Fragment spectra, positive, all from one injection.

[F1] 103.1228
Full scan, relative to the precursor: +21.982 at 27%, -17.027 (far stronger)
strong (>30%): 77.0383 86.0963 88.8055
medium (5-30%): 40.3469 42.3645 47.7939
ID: Likely Cadaverine, NCCCCCN (C5H14N2, [M+H]+). Retention 4.5 min. CE 50.

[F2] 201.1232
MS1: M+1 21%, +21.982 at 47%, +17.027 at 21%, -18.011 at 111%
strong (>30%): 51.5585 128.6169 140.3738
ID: The ion is C9H17N2O3+. This scan alone may not settle the call. Much of the strong signal is not assigned to this ion. Retention 4.6 min. CE 50.

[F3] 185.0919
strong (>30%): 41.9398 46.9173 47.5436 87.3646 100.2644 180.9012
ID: Tentative composition C8H13N2O3+. This scan alone may not settle the call. Much of the strong signal is not assigned to this ion. The spectrum may be mixed. Retention 4.6 min. CE 50.

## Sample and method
Instrument: Thermo Orbitrap Exploris 240
This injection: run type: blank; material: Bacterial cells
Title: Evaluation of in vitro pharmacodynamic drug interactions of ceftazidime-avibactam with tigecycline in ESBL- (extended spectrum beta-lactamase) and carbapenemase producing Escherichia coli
